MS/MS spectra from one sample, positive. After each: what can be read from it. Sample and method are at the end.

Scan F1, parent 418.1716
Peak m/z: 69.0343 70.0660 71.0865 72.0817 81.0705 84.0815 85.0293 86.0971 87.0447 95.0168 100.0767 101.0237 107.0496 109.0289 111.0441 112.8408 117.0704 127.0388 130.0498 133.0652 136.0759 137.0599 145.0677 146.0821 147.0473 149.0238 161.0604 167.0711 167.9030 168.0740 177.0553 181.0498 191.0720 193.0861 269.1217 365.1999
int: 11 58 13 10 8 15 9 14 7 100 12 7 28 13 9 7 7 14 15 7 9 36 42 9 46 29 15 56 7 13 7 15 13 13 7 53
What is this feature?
Ion formula probably C18H28NO10+. The call may need more than this one scan. Elutes at 8.6 min.
Peak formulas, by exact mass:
- 193.0861: C11H13O3+
- 191.0720: C11H11O3+
- 181.0498: C9H9O4+
- 177.0553: C10H9O3+
- 167.0711: C9H11O3+
- 161.0604: C10H9O2+
- 149.0238: C8H5O3+
- 146.0821: C6H12NO3+
- 137.0599: C8H9O2+
- 136.0759: C8H10NO+
- 133.0652: C9H9O+
- 130.0498: C5H8NO3+
- 127.0388: C6H7O3+
- 117.0704: C9H9+
- 111.0441: C6H7O2+
- 109.0289: C6H5O2+
- 107.0496: C7H7O+
- 101.0237: C4H5O3+
- 100.0767: C5H10NO+
- 87.0447: C4H7O2+
- 86.0971: C5H12N+
- 85.0293: C4H5O2+
- 84.0815: C5H10N+
- 81.0705: C6H9+
- 72.0817: C4H10N+
- 71.0865: C5H11+
- 70.0660: C4H8N+
- 69.0343: C4H5O+

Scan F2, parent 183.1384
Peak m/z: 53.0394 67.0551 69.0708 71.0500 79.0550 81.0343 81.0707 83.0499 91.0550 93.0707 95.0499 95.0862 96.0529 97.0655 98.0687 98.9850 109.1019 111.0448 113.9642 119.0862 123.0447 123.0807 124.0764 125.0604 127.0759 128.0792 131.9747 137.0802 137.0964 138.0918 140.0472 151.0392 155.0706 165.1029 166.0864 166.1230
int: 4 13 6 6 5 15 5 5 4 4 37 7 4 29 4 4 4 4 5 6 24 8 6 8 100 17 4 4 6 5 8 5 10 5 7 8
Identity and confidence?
C11H19O2+; most likely C11H18O2 as [M+H]+. No structure assigned. Elutes at 8.7 min.
Peak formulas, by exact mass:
- 137.0964: C9H13O+
- 127.0759: C7H11O2+
- 125.0604: C7H9O2+
- 123.0807: C8H11O+
- 119.0862: C9H11+
- 111.0448: C6H7O2+
- 97.0655: C6H9O+
- 95.0862: C7H11+
- 95.0499: C6H7O+
- 93.0707: C7H9+
- 91.0550: C7H7+
- 83.0499: C5H7O+
- 81.0707: C6H9+
- 81.0343: C5H5O+
- 79.0550: C6H7+
- 71.0500: C4H7O+
- 69.0708: C5H9+
- 67.0551: C5H7+
- 53.0394: C4H5+

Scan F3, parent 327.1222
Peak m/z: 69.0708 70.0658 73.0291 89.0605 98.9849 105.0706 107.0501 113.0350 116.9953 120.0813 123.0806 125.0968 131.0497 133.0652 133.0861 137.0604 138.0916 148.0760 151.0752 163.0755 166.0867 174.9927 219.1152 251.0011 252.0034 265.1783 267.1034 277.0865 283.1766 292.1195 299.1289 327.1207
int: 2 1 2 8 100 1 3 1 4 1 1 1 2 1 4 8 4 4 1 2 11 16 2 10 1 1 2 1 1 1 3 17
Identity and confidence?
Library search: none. No formula scored well. Low-mass fragments fit 137.0604 C8H9O2+, 89.0605 C4H9O2+. Elutes at 8.8 min.

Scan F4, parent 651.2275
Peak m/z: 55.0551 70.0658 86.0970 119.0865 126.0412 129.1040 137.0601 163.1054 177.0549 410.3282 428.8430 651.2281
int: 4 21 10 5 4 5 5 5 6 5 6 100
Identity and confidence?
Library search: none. No formula scored well. Low-mass fragments fit 119.0865 C9H11+, 86.0970 C5H12N+, 70.0658 C4H8N+. Elutes at 8.8 min.

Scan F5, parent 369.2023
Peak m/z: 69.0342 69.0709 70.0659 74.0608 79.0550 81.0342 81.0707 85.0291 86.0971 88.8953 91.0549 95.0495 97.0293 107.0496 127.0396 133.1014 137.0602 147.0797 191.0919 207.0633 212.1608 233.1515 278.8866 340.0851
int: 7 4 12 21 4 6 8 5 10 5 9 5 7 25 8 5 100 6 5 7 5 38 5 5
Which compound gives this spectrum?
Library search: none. Candidate ion formulas, none certain: C18H29N2O6+ (score 0.28, explains 79%). Low-mass fragments fit 127.0396 C6H7O3+, 107.0496 C7H7O+, 97.0293 C5H5O2+, 95.0495 C6H7O+, 91.0549 C7H7+, 86.0971 C5H12N+, 85.0291 C4H5O2+, 81.0707 C6H9+, 81.0342 C5H5O+, 74.0608 C3H8NO+, 70.0659 C4H8N+, 69.0342 C4H5O+. Elutes at 8.8 min.

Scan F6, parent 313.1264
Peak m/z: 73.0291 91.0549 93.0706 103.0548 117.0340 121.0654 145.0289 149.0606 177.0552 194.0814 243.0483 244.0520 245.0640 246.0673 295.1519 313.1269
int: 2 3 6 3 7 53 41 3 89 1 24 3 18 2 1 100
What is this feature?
C13H22NaO7+; most likely C13H22O7 as [M+Na]+. No structure assigned. This ion alone may not settle the call. Elutes at 8.9 min.
Peak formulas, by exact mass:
- 313.1269: precursor
- 245.0640: C8H14NaO7+
- 243.0483: C8H12NaO7+
- 177.0552: C10H9O3+
- 145.0289: C9H5O2+
- 121.0654: C8H9O+
- 117.0340: C8H5O+
- 93.0706: C7H9+

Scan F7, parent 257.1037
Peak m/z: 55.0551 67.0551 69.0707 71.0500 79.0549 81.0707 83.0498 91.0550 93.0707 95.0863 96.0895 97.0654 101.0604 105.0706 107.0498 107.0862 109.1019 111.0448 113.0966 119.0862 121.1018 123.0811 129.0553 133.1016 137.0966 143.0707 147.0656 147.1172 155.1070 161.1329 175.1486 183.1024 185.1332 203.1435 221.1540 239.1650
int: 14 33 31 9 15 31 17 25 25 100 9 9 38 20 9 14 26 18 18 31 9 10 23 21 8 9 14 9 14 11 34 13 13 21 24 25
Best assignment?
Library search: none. No formula scored well. Precursor loses C6H10O4 to 111.0448, C6H8O6 to 81.0707. Low-mass fragments fit 155.1070 C9H15O2+, 147.1172 C11H15+, 147.0656 C6H11O4+, 143.0707 C7H11O3+, 137.0966 C9H13O+, 133.1016 C10H13+, 129.0553 C6H9O3+, 123.0811 C8H11O+, 121.1018 C9H13+, 119.0862 C9H11+, 113.0966 C7H13O+, 111.0448 C6H7O2+, 109.1019 C8H13+, 107.0862 C8H11+, 107.0498 C7H7O+, 105.0706 C8H9+, 101.0604 C5H9O2+, 97.0654 C6H9O+, 95.0863 C7H11+, 93.0707 C7H9+, 91.0550 C7H7+, 83.0498 C5H7O+, 81.0707 C6H9+, 79.0549 C6H7+. Elutes at 8.9 min.

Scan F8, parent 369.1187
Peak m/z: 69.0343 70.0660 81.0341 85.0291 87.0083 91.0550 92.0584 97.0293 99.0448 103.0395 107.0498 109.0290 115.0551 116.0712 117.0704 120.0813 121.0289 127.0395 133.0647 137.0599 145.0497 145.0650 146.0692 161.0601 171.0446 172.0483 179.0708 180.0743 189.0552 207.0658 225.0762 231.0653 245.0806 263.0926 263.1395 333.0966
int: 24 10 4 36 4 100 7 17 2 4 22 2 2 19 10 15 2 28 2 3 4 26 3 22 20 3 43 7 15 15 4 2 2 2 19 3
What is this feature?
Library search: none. No formula scored well. Precursor loses C6H10O5 to 207.0658, C6H12O6 to 189.0552. Low-mass fragments fit 127.0395 C6H7O3+, 120.0813 C8H10N+, 117.0704 C9H9+, 116.0712 C5H10NO2+, 107.0498 C7H7O+, 97.0293 C5H5O2+, 91.0550 C7H7+, 85.0291 C4H5O2+, 69.0343 C4H5O+. Elutes at 9.1 min.

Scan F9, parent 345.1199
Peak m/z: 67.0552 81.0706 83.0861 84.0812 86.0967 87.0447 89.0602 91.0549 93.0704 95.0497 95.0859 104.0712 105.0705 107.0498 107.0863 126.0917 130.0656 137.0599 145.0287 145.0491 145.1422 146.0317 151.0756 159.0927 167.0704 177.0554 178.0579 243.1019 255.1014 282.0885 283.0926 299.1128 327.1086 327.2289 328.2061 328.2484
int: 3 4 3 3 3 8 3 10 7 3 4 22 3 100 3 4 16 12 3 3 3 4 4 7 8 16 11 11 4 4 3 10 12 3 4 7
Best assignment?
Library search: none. Candidate ion formulas, none certain: C16H17N4O5+ (score 0.73, explains 68%). The first would be C16H16N4O5 as [M+H]+. If C16H17N4O5+: main product ions: 177.0554 C10H9O3+, 167.0704 C9H11O3+, 159.0927 C10H11N2+, 137.0599 C8H9O2+, 130.0656 C9H8N+, 107.0498 C7H7O+, 104.0712 C4H10NO2+, 93.0704 C7H9+, 91.0549 C7H7+, 87.0447 C4H7O2+. Elutes at 9.2 min.

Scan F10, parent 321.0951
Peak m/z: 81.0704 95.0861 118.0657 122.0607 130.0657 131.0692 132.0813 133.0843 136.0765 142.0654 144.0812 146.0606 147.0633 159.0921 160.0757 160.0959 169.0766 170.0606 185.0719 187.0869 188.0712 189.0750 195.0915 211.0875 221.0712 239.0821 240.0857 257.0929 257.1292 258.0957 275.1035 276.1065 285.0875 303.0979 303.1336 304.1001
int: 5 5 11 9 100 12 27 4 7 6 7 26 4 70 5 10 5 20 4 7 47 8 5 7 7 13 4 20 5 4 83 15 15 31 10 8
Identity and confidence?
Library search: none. Candidate ion formulas, none certain: C12H13N6O5+ (score 0.19, explains 75%). Low-mass fragments fit 159.0921 C10H11N2+, 146.0606 C9H8NO+, 144.0812 C10H10N+, 142.0654 C10H8N+, 136.0765 C8H10NO+, 132.0813 C9H10N+, 130.0657 C9H8N+, 122.0607 C7H8NO+, 118.0657 C8H8N+. Elutes at 9.2 min.

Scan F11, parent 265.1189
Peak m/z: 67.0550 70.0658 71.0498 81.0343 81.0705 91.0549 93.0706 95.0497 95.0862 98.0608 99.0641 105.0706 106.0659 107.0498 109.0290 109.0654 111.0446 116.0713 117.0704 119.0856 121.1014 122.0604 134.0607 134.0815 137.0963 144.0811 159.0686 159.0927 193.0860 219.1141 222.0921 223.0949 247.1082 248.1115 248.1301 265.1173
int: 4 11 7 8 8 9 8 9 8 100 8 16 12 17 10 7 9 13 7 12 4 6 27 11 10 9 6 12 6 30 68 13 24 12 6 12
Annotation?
C13H17N2O4+; most likely C13H16N2O4 as [M+H]+. No structure assigned. Elutes at 9.2 min.
Peak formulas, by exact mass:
- 265.1173: precursor
- 247.1082: C13H15N2O3+
- 219.1141: C12H15N2O2+
- 193.0860: C11H13O3+
- 159.0927: C10H11N2+
- 144.0811: C10H10N+
- 137.0963: C9H13O+
- 134.0815: C5H12NO3+
- 134.0607: C8H8NO+
- 122.0604: C7H8NO+
- 121.1014: C9H13+
- 119.0856: C9H11+
- 117.0704: C9H9+
- 116.0713: C5H10NO2+
- 111.0446: C6H7O2+
- 109.0654: C7H9O+
- 109.0290: C6H5O2+
- 107.0498: C7H7O+
- 106.0659: C7H8N+
- 105.0706: C8H9+
- 98.0608: C5H8NO+
- 95.0862: C7H11+
- 95.0497: C6H7O+
- 93.0706: C7H9+
- 91.0549: C7H7+
- 81.0705: C6H9+
- 81.0343: C5H5O+
- 71.0498: C4H7O+
- 70.0658: C4H8N+
- 67.0550: C5H7+

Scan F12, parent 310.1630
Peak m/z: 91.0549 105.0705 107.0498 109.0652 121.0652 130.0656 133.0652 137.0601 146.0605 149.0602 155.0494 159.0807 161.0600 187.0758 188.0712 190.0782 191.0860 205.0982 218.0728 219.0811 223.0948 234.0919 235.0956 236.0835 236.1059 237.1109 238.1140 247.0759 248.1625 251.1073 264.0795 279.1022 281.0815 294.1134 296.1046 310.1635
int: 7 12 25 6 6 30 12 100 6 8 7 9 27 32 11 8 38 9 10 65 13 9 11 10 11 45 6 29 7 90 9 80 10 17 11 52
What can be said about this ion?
Composition C14H25NNaO5+; not identified further. This ion alone may not settle the call. Elutes at 9.3 min.

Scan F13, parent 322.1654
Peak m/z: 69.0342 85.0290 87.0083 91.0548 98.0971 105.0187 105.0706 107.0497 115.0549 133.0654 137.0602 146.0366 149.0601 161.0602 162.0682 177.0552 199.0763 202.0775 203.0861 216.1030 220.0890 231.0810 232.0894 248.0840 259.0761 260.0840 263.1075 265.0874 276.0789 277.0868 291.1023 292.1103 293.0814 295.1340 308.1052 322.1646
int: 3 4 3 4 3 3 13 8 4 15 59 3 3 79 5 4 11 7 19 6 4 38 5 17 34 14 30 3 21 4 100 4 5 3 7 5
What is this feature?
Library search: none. No formula scored well. Low-mass fragments fit 107.0497 C7H7O+, 105.0706 C8H9+. Elutes at 9.3 min.

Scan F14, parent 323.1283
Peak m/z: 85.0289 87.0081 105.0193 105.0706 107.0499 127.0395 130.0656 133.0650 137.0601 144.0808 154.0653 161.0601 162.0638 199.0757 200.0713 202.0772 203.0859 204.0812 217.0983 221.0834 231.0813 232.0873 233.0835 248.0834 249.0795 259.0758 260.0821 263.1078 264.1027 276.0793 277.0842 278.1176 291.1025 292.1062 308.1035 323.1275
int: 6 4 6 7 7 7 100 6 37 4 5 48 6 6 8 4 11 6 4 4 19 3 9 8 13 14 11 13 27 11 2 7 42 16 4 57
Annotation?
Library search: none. No formula scored well. Precursor loses CH4O to 291.1025, C2H4O2 to 263.1078. Low-mass fragments fit 130.0656 C9H8N+, 127.0395 C6H7O3+, 107.0499 C7H7O+, 105.0706 C8H9+, 105.0193 C3H5O4+, 85.0289 C4H5O2+. Elutes at 9.4 min.

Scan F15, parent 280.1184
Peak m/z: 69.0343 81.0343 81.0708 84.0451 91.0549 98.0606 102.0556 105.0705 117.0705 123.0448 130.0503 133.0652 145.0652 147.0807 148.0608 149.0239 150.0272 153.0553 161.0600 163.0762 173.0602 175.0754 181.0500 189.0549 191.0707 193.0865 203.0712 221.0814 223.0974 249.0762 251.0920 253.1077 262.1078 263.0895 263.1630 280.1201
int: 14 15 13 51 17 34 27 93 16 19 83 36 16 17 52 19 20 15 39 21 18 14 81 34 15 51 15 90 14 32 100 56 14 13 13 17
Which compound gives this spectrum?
Tentatively 2-(3-phenylpropanoylamino)pentanedioic acid, O=C(O)CCC(NC(=O)CCc1ccccc1)C(=O)O or a related isomer (C14H17NO5, [M+H]+). Likely class: Carboxylic acids and derivatives. Elutes at 9.4 min.
Peak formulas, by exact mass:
- 280.1201: precursor
- 253.1077: C13H17O5+
- 251.0920: C13H15O5+
- 249.0762: C13H13O5+
- 223.0974: C12H15O4+
- 221.0814: C12H13O4+
- 203.0712: C12H11O3+
- 193.0865: C11H13O3+
- 191.0707: C11H11O3+
- 189.0549: C11H9O3+
- 181.0500: C9H9O4+
- 175.0754: C11H11O2+
- 173.0602: C11H9O2+
- 163.0762: C10H11O2+
- 161.0600: C10H9O2+
- 153.0553: C8H9O3+
- 149.0239: C8H5O3+
- 148.0608: C5H10NO4+
- 147.0807: C10H11O+
- 145.0652: C10H9O+
- 133.0652: C9H9O+
- 130.0503: C5H8NO3+
- 123.0448: C7H7O2+
- 117.0705: C9H9+
- 105.0705: C8H9+
- 102.0556: C4H8NO2+
- 98.0606: C5H8NO+
- 91.0549: C7H7+
- 84.0451: C4H6NO+
- 81.0708: C6H9+
- 81.0343: C5H5O+
- 69.0343: C4H5O+
Possible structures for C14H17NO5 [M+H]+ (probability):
- 2-(3-phenylpropanoylamino)pentanedioic acid, O=C(O)CCC(NC(=O)CCc1ccccc1)C(=O)O, p=0.18
- none of these, p=0.82

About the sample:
Source: Cyrtopodium glutiniferum
Acquired on: Q Exactive Plus
Preparation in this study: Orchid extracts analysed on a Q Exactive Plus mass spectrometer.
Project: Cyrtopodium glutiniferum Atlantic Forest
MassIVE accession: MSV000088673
